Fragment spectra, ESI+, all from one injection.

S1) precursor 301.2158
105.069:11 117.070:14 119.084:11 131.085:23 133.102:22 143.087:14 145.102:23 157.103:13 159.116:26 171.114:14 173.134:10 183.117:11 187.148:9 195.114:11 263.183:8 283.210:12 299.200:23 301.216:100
Composition C20H29O2+; not identified further. RT = 303 s

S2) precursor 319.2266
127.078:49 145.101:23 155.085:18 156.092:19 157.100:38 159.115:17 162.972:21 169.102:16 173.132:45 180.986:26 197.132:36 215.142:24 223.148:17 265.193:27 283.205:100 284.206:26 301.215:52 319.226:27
Composition C20H31O3+; not identified further. RT = 212 s

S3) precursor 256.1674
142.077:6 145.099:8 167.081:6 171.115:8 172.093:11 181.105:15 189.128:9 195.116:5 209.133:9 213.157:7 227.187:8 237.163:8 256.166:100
Best ion formula, uncertain: C15H23NNaO+. Another ion of the same compound would help confirm this. RT = 272 s

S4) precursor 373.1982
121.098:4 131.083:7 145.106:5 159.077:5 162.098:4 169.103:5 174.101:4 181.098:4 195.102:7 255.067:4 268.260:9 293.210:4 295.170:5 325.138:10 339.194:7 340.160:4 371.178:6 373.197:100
Best ion formula, uncertain: C20H30NaO5+. RT = 236 s

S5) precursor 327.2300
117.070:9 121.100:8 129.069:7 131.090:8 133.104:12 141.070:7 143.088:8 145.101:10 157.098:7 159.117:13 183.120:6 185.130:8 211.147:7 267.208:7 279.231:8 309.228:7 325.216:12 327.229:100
Best ion formula, uncertain: C20H32NaO2+. (p = 0.65). RT = 357 s.
Structure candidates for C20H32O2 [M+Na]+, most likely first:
CC1(C=O)CCCC2(C)C1CCC13CC(CO)C(CCC12)C3 6%
none of these 94%
Peak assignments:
m/z 117.070 C9H9+
m/z 121.100 C9H13+
m/z 129.069 C10H9+
m/z 141.070 C11H9+
m/z 159.117 C12H15+
m/z 327.229 precursor

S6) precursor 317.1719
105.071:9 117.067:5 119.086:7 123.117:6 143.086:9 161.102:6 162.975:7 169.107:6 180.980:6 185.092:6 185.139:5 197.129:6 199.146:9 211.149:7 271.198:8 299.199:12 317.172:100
Best ion formula, uncertain: C17H26NaO4+. RT = 272 s

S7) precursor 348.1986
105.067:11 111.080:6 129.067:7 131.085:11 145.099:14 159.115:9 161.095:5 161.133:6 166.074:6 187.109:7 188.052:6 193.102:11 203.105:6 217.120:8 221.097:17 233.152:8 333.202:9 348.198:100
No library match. No formula scored well. Small ions: 161.133 C12H17+, 131.085 C10H11+. RT = 239 s

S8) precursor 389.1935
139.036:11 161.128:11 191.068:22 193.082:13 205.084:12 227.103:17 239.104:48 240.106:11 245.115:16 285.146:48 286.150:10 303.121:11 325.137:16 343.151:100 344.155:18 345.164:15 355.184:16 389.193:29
Best ion formula, uncertain: C20H30NaO6+. (p = 0.60). RT = 219 s.
Peak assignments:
m/z 139.036 C5H8NaO3+
m/z 191.068 C9H12NaO3+
m/z 193.082 C9H14NaO3+
m/z 205.084 C10H14NaO3+
m/z 227.103 C13H16NaO2+
m/z 239.104 C14H16NaO2+
m/z 245.115 C13H18NaO3+
m/z 285.146 C16H22NaO3+
m/z 343.151 C18H24NaO5+
m/z 389.193 precursor

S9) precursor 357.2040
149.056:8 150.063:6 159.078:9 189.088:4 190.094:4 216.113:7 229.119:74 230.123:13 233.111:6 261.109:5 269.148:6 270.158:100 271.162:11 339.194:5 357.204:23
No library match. Candidate ion formulas, none certain: C20H30NaO4+, score 0.09. RT = 302 s

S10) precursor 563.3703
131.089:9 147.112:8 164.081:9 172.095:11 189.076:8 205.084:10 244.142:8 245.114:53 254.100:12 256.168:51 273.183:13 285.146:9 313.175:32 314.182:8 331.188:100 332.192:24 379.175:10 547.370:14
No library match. No formula scored well. Small ions: 147.112 C6H15N2O2+. RT = 273 s

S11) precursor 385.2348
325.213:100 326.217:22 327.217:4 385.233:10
Best ion formula, uncertain: C22H34NaO4+. (p = 0.61). RT = 366 s.
Peak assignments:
m/z 325.213 C20H30NaO2+
m/z 385.233 precursor

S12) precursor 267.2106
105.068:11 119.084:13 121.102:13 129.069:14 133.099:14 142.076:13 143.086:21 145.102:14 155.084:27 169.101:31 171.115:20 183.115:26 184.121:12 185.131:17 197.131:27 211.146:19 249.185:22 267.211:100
Best ion formula, uncertain: C20H27+. Another ion of the same compound would help confirm this. RT = 254 s

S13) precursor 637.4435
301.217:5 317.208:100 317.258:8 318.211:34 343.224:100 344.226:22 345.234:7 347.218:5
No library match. Candidate ion formulas, none certain: C35H61N2O8+, score 0.15. RT = 335 s

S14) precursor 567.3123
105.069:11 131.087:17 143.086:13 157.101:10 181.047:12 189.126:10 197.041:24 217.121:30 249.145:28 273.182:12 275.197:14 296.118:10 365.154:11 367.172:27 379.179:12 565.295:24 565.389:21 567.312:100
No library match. No formula scored well. Small ions: 157.101 C12H13+, 143.086 C11H11+, 131.087 C10H11+. RT = 263 s

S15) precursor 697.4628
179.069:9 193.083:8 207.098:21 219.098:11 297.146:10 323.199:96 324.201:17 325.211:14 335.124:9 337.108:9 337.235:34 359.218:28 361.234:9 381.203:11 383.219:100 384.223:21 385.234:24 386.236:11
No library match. Candidate ion formulas, none certain: C37H65N2O10+, score 0.09. RT = 386 s

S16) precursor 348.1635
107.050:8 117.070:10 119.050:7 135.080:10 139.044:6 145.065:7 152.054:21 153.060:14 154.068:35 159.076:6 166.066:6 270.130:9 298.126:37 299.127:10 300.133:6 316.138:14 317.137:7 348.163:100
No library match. Candidate ion formulas, none certain: C19H26NO3S+, score 0.46. Mass differences fit CH4O to 316.138. Small ions: 117.070 C9H9+, 107.050 C7H7O+. RT = 356 s

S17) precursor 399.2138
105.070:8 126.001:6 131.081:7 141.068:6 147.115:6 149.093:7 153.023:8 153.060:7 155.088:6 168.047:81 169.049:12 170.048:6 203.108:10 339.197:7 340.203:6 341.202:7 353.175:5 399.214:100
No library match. No formula scored well. Small ions: 131.081 C5H11N2O2+, 105.070 C8H9+. RT = 251 s

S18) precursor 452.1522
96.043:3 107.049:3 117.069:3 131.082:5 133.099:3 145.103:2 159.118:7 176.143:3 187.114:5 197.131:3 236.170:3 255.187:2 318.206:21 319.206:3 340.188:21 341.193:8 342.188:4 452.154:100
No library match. No formula scored well. Small ions: 159.118 C12H15+. RT = 264 s

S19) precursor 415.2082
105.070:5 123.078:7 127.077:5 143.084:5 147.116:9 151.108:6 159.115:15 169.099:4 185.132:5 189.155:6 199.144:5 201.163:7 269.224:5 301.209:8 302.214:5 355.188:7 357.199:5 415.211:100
Best ion formula, uncertain: C22H32NaO6+. RT = 215 s

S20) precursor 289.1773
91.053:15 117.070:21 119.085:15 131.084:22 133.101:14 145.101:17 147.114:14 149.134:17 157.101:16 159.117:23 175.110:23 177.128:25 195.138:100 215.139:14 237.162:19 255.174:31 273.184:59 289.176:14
Best ion formula, uncertain: C16H26NaO3+. (p = 0.68). RT = 257 s.
Peak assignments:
m/z 91.053 C7H7+
m/z 117.070 C9H9+
m/z 119.085 C9H11+
m/z 133.101 C10H13+
m/z 157.101 C12H13+
m/z 159.117 C12H15+
m/z 175.110 C10H16NaO+
m/z 177.128 C12H17O+
m/z 195.138 C12H19O2+
m/z 215.139 C13H20NaO+
m/z 289.176 precursor

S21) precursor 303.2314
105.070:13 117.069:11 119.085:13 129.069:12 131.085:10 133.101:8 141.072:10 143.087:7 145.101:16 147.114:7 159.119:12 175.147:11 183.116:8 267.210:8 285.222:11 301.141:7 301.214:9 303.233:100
Composition C20H31O2+; not identified further. RT = 372 s

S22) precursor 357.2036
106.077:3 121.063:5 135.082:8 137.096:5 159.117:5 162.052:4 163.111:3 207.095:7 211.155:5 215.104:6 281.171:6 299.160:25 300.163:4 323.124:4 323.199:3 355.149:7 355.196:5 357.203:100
Best ion formula, uncertain: C20H30NaO4+. (p = 0.54). RT = 226 s.
Peak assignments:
m/z 106.077 C8H10+•
m/z 121.063 C6H10NaO+
m/z 137.096 C9H13O+
m/z 159.117 C12H15+
m/z 163.111 C11H15O+
m/z 215.104 C12H16NaO2+
m/z 281.171 C14H26NaO4+
m/z 299.160 C17H24NaO3+

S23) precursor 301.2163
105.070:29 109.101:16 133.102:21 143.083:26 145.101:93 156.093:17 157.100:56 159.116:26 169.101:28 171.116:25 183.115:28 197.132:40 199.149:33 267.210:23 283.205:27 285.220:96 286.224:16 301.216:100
Composition C20H29O2+; not identified further. (p = 1.00). RT = 243 s.
Peak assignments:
m/z 105.070 C8H9+
m/z 109.101 C8H13+
m/z 133.102 C10H13+
m/z 156.093 C12H12+•
m/z 157.100 C12H13+
m/z 169.101 C13H13+
m/z 171.116 C13H15+
m/z 197.132 C15H17+
m/z 199.149 C15H19+
m/z 283.205 C20H27O+
m/z 301.216 precursor

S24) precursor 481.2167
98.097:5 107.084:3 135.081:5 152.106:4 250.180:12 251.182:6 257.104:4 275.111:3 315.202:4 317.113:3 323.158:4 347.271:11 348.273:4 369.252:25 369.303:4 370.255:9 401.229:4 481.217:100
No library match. No formula scored well. Small ions: 135.081 C9H11O+, 98.097 C6H12N+. RT = 286 s

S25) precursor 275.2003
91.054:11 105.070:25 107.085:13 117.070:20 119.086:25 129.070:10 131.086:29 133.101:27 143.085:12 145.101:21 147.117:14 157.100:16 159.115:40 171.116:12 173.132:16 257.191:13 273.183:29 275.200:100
Composition C18H27O2+; not identified further. (p = 1.00). RT = 278 s.
Peak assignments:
m/z 91.054 C7H7+
m/z 105.070 C8H9+
m/z 107.085 C8H11+
m/z 117.070 C9H9+
m/z 119.086 C9H11+
m/z 129.070 C10H9+
m/z 131.086 C10H11+
m/z 133.101 C10H13+
m/z 143.085 C11H11+
m/z 147.117 C11H15+
m/z 171.116 C13H15+
m/z 173.132 C13H17+
m/z 257.191 C18H25O+
m/z 275.200 precursor

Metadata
Sample origin: Cyanobacteria
Instrument: maXis
Dataset: Cyanobacteria Plate 32 33 34
Keywords: cyanobacterial extracts
Accession: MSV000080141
